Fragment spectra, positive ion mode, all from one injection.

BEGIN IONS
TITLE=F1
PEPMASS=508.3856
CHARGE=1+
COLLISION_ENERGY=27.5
83.0862 158 C6H11+
89.0603 493 C4H9O2+
95.0861 166 C7H11+
107.0861 208 C8H11+
109.1017 132 C8H13+
121.1016 200
133.0862 531 C6H13O3+
135.1171 999
149.1328 133
177.1125 118 C8H17O4+
191.1796 246 C14H23+
195.1230 205 C8H19O5+
239.1492 199 C10H23O6+
283.1755 152 C12H27O7+
END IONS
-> C26H54NO8+; most likely C26H50O8 as [M+NH4]+. No structure assigned. It comes off at 4.0 min.

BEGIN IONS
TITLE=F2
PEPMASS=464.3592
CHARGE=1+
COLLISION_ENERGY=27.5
83.0863 170 C6H11+
89.0604 450
95.0862 186 C7H11+
107.0861 169 C8H11+
109.1017 147 C8H13+
121.1016 177
133.0863 426
135.1172 999
149.1328 121
151.0969 182 C6H15O4+
153.1277 156 C10H17O+
191.1797 289 C14H23+
195.1232 229 C8H19O5+
239.1493 395 C10H23O6+
END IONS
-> Best ion formula, uncertain: C24H50NO7+. This spectrum alone may not be enough to confirm it. It comes off at 4.0 min.
Chance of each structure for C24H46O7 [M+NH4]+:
- Tetraethylene glycol di(2-ethylhexanoate), CCCCC(CC)C(=O)OCCOCCOCCOCCOC(=O)C(CC)CCCC: 48%
- 2-[2-[2-(2-octanoyloxyethoxy)ethoxy]ethoxy]ethyl octanoate, CCCCCCCC(=O)OCCOCCOCCOCCOC(=O)CCCCCCC: 3%
- other: 49%

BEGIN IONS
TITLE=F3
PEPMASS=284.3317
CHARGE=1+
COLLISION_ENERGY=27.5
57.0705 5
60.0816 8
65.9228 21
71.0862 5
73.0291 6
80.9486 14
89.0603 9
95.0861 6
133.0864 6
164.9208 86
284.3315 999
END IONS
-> Best ion formula, uncertain: C19H42N+. It comes off at 4.0 min.

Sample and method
Organism: Homo sapiens
Acquired on: Thermo Q Exactive Orbitrap
Preparation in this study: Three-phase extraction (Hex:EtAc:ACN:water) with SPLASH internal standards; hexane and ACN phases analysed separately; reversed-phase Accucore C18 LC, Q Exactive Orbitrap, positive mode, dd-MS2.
Material: adipose tissue
Extract: hexane phase (neutral lipids)
Clinical group: healthy
Sample: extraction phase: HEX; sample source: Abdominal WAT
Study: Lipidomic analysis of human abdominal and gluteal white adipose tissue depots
